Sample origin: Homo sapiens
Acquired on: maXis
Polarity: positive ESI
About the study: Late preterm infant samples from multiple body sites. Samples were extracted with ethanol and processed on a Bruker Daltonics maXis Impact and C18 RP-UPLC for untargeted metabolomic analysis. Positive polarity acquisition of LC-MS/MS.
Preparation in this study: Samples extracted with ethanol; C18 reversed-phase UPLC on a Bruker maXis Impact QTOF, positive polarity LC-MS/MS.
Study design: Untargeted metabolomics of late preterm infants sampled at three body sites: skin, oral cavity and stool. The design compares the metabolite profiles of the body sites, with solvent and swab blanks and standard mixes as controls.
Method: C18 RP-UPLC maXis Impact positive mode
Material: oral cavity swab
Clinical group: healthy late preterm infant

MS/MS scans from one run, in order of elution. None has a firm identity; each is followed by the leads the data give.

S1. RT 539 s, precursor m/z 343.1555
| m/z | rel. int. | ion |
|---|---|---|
| 105.0340 | 92 | C7H5O+ |
| 106.0381 | 8 |  |
| 149.0583 | 4 |  |
| 163.0764 | 100 | C10H11O2+ |
| 164.0789 | 11 |  |
| 341.2616 | 4 |  |
Interpretation: [M+H]+ of C20H22O5; best candidate, uncertain: Di(propylene glycol) dibenzoate, CC(COCC(C)OC(=O)c1ccccc1)OC(=O)c1ccccc1. Likely class: Benzene and substituted derivatives.
Ranked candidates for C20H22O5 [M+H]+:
  Di(propylene glycol) dibenzoate, CC(COCC(C)OC(=O)c1ccccc1)OC(=O)c1ccccc1, p=61%
  2-(2-benzoyloxypropoxy)propyl benzoate, CC(COC(=O)c1ccccc1)OCC(C)OC(=O)c1ccccc1, p=11%
  3-(3-benzoyloxypropoxy)propyl benzoate, O=C(OCCCOCCCOC(=O)c1ccccc1)c1ccccc1, p=10%
  2-(1-benzoyloxypropan-2-yloxy)propyl benzoate, CC(COC(=O)c1ccccc1)OC(C)COC(=O)c1ccccc1, p=9%
  something else, p=9%

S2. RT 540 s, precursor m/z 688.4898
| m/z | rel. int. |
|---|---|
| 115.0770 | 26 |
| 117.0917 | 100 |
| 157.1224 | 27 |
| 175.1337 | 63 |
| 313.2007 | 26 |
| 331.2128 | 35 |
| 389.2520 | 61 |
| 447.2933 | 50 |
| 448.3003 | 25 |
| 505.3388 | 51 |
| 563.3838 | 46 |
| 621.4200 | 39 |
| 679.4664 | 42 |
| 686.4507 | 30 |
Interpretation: Not annotated.

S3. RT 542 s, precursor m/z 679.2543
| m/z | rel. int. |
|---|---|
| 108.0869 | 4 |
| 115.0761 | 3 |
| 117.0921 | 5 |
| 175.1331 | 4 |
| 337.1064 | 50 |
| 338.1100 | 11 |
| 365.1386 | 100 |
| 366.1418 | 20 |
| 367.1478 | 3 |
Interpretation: Tentative formulas, best first: C40H39O10+ (score 0.23, explains 91%).

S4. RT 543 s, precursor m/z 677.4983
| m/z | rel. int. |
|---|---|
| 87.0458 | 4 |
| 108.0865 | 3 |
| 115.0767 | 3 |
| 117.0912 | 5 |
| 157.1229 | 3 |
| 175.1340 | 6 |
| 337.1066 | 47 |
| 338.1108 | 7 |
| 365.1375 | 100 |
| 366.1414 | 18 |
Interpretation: Tentative formulas, best first: C38H70NaO8+ (score 0.13, explains 88%).

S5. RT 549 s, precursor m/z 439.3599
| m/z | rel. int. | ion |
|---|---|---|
| 95.0874 | 7 | C7H11+ |
| 121.0994 | 6 |  |
| 133.1035 | 7 | C10H13+ |
| 147.1217 | 7 |  |
| 149.1340 | 6 | C11H17+ |
| 177.1292 | 11 | C12H17O+ |
| 177.1620 | 6 |  |
| 199.1493 | 6 | C15H19+ |
| 205.1614 | 8 | C14H21O+ |
| 287.2383 | 12 | C20H31O+ |
| 405.3560 | 5 |  |
| 439.3594 | 100 | C30H47O2+ precursor |
Interpretation: Ion formula C30H47O2+; adduct and structure open. Likely class: Prenol lipids. This scan alone may not settle the call.
Ranked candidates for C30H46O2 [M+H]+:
  CC1=CCC2(C)CCC3(C)C(=CC(=O)C4C5(C)CCC(O)C(C)(C)C5CCC43C)C2C1C, p=5%
  Olean-12-ene-3,11-dione, CC1(C)CCC2(C)CCC3(C)C(=CC(=O)C4C5(C)CCC(=O)C(C)(C)C5CCC43C)C2C1, p=4%
  CC1(CO)CCC2(C)CCC3(C)C(=CC(=O)C4C5(C)CC=CC(C)(C)C5CCC43C)C2C1, p=3%
  something else, p=88%

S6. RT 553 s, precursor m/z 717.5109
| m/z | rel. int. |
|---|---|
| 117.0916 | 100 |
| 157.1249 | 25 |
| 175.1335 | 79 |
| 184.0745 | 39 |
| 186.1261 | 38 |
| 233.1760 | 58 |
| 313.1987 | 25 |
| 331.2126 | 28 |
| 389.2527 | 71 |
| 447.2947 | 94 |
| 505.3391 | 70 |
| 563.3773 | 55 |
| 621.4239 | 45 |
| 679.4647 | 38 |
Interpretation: Fragments with one fitting formula: 157.1249 C9H17O2+. Tentative formulas, best first: C46H69O6+ (score 0.20, explains 88%); C39H74O9P+ (score 0.18, explains 92%).

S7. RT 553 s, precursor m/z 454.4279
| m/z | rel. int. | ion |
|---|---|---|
| 85.1019 | 7 | C6H13+ |
| 138.1281 | 53 | C9H16N+ |
| 149.0605 | 10 |  |
| 166.1232 | 25 | C10H16NO+ |
| 184.1337 | 69 | C10H18NO2+ |
| 185.1364 | 10 |  |
| 268.3019 | 27 | C18H38N+ |
| 270.3167 | 100 | C18H40N+ |
| 271.3215 | 16 |  |
| 408.4211 | 39 | C27H54NO+ |
| 409.4260 | 13 |  |
| 436.4148 | 28 | C28H54NO2+ |
| 437.4207 | 8 |  |
| 452.5215 | 19 |  |
Interpretation: [M+H]+ of C28H55NO3; a weak lead is 10-(octadecylamino)-10-oxodecanoic acid, CCCCCCCCCCCCCCCCCCNC(=O)CCCCCCCCC(=O)O or something close to it. Likely class: Fatty Acyls.
Ranked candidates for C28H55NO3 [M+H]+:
  10-(octadecylamino)-10-oxodecanoic acid, CCCCCCCCCCCCCCCCCCNC(=O)CCCCCCCCC(=O)O, p=68%
  something else, p=32%

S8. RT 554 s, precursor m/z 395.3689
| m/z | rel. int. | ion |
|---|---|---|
| 81.0705 | 28 | C6H9+ |
| 95.0863 | 26 | C7H11+ |
| 105.0707 | 18 | C8H9+ |
| 107.0871 | 20 | C8H11+ |
| 109.1023 | 22 | C8H13+ |
| 121.1027 | 18 | C9H13+ |
| 131.0850 | 22 | C10H11+ |
| 133.1027 | 41 | C10H13+ |
| 145.1016 | 100 | C11H13+ |
| 147.1175 | 39 | C11H15+ |
| 157.1025 | 25 | C12H13+ |
| 159.1179 | 91 | C12H15+ |
| 173.1336 | 31 | C13H17+ |
| 395.3698 | 73 | C29H47+ precursor |
Interpretation: C29H47+; most likely C29H50O2 as [M+H-2H2O]+. No structure assigned. Likely class: Steroids and steroid derivatives.

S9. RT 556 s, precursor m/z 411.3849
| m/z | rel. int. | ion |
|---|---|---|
| 81.0715 | 7 | C6H9+ |
| 95.0856 | 7 | C7H11+ |
| 109.1020 | 100 | C8H13+ |
| 110.1049 | 11 |  |
| 131.0867 | 5 | C10H11+ |
| 145.1049 | 9 |  |
| 147.1182 | 12 | C11H15+ |
| 159.1172 | 25 | C12H15+ |
| 161.1331 | 11 | C12H17+ |
| 173.1329 | 10 | C13H17+ |
| 177.1278 | 5 | C12H17O+ |
| 213.1642 | 7 |  |
| 227.1781 | 6 |  |
| 395.3700 | 21 |  |
Interpretation: C26H51O3+; most likely C26H50O3 as [M+H]+. No structure assigned. This scan alone may not settle the call.

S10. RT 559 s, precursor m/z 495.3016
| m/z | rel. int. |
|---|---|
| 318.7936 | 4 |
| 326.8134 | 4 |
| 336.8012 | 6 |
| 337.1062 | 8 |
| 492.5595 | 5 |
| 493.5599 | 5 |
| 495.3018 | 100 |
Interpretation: Ion formula C29H45NaO3P+; adduct and structure open. Another ion of the same compound would help confirm this.

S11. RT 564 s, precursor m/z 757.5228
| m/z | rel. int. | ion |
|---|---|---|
| 117.0916 | 5 | C6H13O2+ |
| 175.1328 | 2 | C9H19O3+ |
| 184.0744 | 54 |  |
| 185.0802 | 3 |  |
| 186.1261 | 2 | C11H17NNa+ |
| 233.1774 | 2 |  |
| 313.2018 | 2 |  |
| 389.2524 | 4 |  |
| 447.2943 | 3 |  |
| 505.3338 | 4 |  |
| 563.3776 | 3 |  |
| 621.4196 | 3 |  |
| 679.4620 | 3 |  |
| 757.5228 | 100 | C42H75N2NaO6P+ precursor |
Interpretation: Best ion formula, uncertain: C42H75N2NaO6P+. Another ion of the same compound would help confirm this.

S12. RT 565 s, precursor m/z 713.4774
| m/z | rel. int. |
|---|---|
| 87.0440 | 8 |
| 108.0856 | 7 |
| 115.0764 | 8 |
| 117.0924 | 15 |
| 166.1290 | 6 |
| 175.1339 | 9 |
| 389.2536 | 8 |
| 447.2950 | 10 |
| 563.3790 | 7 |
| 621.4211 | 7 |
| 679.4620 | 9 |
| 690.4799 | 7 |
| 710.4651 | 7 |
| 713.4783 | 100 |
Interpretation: Fragments with one fitting formula: 87.0440 C4H7O2+.

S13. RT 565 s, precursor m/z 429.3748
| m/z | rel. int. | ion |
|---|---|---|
| 81.0718 | 7 | C6H9+ |
| 95.0862 | 8 | C7H11+ |
| 109.1017 | 8 | C8H13+ |
| 133.1006 | 5 | C10H13+ |
| 147.1178 | 5 | C11H15+ |
| 149.1325 | 5 | C11H17+ |
| 157.1007 | 6 | C12H13+ |
| 159.1188 | 7 | C12H15+ |
| 173.1346 | 6 | C13H17+ |
| 175.1131 | 14 | C12H15O+ |
| 393.3529 | 8 | C29H45+ |
| 411.3646 | 21 | C29H47O+ |
| 412.3675 | 7 |  |
| 429.3744 | 100 | C29H49O2+ precursor |
Interpretation: [M+H]+ of C29H48O2; a weak lead is CCC(CCC(C)C1CCC2C3C(=O)C=C4CC(O)CCC4(C)C3CCC12C)C(C)C or something close to it. Likely class: Steroids and steroid derivatives.
Ranked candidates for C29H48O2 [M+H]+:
  CCC(CCC(C)C1CCC2C3C(=O)C=C4CC(O)CCC4(C)C3CCC12C)C(C)C, p=24%
  6alpha-hydroxystigmast-4-en-3-one, CCC(CCC(C)C1CCC2C3CC(O)C4=CC(=O)CCC4(C)C3CCC12C)C(C)C, p=10%
  CCC(CCC(C)C1CCC2C3C(C=O)=C4CC(O)CCC4(C)C3CCC12C)C(C)C, p=5%
  something else, p=61%

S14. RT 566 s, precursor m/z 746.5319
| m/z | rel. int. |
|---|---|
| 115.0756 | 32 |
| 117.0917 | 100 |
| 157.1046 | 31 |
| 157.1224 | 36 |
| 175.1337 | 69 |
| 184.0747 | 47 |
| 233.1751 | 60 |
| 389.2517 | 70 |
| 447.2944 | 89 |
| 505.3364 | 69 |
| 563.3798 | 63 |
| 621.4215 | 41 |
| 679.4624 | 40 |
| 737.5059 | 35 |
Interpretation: Tentative formulas, best first: C40H77NO9P+ (score 0.38, explains 91%).

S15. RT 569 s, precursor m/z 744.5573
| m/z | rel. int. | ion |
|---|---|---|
| 115.0761 | 94 | C6H11O2+ |
| 117.0920 | 100 | C6H13O2+ |
| 175.1330 | 88 | C9H19O3+ |
| 184.0746 | 84 |  |
| 389.2536 | 70 |  |
| 447.2914 | 74 | C23H44O6P+ |
| 505.3353 | 79 | C26H50O7P+ |
| 563.3790 | 61 | C29H56O8P+ |
| 603.5389 | 39 | C39H71O4+ |
| 621.4200 | 73 |  |
| 679.4658 | 49 |  |
| 737.5051 | 40 |  |
| 742.4984 | 76 |  |
| 742.9980 | 55 |  |
Interpretation: Ion formula C41H79NO8P+; adduct and structure open. Likely class: Glycerophospholipids. This scan alone may not settle the call.

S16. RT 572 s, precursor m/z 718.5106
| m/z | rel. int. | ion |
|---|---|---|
| 117.0915 | 32 | C6H13O2+ |
| 175.1340 | 34 | C9H19O3+ |
| 184.0744 | 100 | C5H15NO4P+ |
| 233.1771 | 22 |  |
| 380.2471 | 24 |  |
| 389.2507 | 28 |  |
| 409.2687 | 28 |  |
| 438.2901 | 23 |  |
| 447.2963 | 27 |  |
| 467.3101 | 33 |  |
| 496.3319 | 26 |  |
| 505.3365 | 33 |  |
| 577.5212 | 57 |  |
| 578.5276 | 33 | C40H68NO+ |
Interpretation: Best ion formula, uncertain: C42H73NO6P+. Another ion of the same compound would help confirm this.

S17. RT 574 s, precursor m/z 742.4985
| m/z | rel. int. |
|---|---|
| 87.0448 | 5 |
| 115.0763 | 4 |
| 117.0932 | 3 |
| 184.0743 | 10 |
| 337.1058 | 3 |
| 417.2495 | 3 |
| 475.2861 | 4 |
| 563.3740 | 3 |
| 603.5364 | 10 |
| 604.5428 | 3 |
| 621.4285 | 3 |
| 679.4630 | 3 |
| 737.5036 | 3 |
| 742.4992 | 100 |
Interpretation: Fragments with one fitting formula: 87.0448 C4H7O2+. Tentative formulas, best first: C40H73NO9P+ (score 0.13, explains 88%).

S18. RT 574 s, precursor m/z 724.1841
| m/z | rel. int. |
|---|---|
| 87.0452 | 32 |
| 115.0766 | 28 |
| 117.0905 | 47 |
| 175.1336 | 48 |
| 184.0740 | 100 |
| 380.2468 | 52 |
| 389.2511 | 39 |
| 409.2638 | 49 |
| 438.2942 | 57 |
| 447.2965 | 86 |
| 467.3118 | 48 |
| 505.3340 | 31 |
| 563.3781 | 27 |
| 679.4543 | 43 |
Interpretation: Fragments with one fitting formula: 87.0452 C4H7O2+.

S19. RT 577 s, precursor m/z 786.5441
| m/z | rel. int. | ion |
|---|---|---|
| 117.0917 | 4 | C6H13O2+ |
| 157.1230 | 2 | C9H17O2+ |
| 175.1342 | 3 | C9H19O3+ |
| 184.0742 | 16 |  |
| 186.1257 | 2 | C11H17NNa+ |
| 233.1761 | 2 | C12H25O4+ |
| 389.2540 | 3 |  |
| 447.2942 | 5 |  |
| 505.3376 | 4 |  |
| 563.3785 | 4 |  |
| 621.4216 | 4 |  |
| 679.4628 | 3 |  |
| 737.5052 | 2 |  |
| 786.5444 | 100 | C44H78NNaO7P+ precursor |
Interpretation: Best ion formula, uncertain: C44H78NNaO7P+. Another ion of the same compound would help confirm this.

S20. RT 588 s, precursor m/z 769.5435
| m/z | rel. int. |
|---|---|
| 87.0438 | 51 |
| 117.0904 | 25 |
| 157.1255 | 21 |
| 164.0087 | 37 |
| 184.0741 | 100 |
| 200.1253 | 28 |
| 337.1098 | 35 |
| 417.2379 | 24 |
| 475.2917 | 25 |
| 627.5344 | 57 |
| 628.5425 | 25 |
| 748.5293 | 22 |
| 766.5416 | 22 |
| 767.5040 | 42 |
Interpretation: Fragments with one fitting formula: 87.0438 C4H7O2+.

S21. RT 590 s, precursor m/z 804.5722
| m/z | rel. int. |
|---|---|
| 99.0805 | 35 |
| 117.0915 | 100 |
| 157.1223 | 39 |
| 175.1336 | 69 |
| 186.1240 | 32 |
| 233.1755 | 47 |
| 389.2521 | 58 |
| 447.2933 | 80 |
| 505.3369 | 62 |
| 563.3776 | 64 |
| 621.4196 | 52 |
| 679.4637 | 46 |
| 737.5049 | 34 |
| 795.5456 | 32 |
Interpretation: No confident match or formula.

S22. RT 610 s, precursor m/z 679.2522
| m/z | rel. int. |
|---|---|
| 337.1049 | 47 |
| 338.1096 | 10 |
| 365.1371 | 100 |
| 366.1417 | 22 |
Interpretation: Tentative formulas, best first: C40H39O10+ (score 0.17, explains 100%).

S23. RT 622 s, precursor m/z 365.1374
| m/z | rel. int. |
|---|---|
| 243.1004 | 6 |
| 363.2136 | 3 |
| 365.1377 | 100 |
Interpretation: Best ion formula, uncertain: C20H22NaO5+. This scan alone may not settle the call.

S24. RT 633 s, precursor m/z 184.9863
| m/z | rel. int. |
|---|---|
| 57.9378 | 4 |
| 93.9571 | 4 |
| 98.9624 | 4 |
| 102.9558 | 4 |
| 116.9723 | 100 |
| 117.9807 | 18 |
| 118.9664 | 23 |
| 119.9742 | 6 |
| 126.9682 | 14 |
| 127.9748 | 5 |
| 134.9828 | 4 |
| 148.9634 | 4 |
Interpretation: Reads as inorganic or metal-containing ion.

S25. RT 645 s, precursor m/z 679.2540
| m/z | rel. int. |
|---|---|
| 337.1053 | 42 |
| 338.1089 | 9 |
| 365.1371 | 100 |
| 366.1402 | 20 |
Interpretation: Tentative formulas, best first: C40H39O10+ (score 0.13, explains 96%).

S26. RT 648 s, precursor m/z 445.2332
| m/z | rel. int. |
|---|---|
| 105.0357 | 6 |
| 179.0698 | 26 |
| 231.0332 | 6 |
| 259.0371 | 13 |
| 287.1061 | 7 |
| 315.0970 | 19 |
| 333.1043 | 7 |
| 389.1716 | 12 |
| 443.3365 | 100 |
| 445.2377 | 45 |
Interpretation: Best ion formula, uncertain: C20H39NaO7P+.

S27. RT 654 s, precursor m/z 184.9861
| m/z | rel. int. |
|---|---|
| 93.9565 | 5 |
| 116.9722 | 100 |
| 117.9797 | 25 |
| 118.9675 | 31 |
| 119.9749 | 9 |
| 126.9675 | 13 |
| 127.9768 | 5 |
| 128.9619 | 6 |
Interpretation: Reads as inorganic or metal-containing ion.

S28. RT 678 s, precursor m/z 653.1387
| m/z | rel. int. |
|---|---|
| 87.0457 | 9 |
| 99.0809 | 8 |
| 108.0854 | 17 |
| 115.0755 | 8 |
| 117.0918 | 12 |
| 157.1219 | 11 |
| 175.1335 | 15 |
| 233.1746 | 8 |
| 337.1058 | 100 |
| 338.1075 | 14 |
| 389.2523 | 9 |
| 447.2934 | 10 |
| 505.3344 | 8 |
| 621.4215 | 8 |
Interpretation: Fragments with one fitting formula: 87.0457 C4H7O2+.

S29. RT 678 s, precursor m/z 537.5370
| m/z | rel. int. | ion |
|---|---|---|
| 281.2963 | 14 | C18H37N2+ |
| 282.2801 | 100 | C18H36NO+ |
| 283.2839 | 19 |  |
| 299.3068 | 24 | C18H39N2O+ |
| 300.3099 | 4 |  |
| 318.7915 | 5 |  |
| 336.8038 | 9 |  |
| 354.8132 | 4 |  |
| 381.8003 | 12 |  |
| 408.7860 | 3 |  |
| 415.8054 | 3 |  |
| 426.7970 | 11 |  |
| 489.8072 | 6 |  |
| 537.5357 | 5 | C34H69N2O2+ precursor |
Interpretation: [M+H]+ of C34H68N2O2; a weak lead is N-[2-(hexadecanoylamino)ethyl]hexadecanamide, CCCCCCCCCCCCCCCC(=O)NCCNC(=O)CCCCCCCCCCCCCCC or something close to it. Likely class: Fatty Acyls.
Ranked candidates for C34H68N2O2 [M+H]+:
  N-[2-(hexadecanoylamino)ethyl]hexadecanamide, CCCCCCCCCCCCCCCC(=O)NCCNC(=O)CCCCCCCCCCCCCCC, p=66%
  something else, p=34%
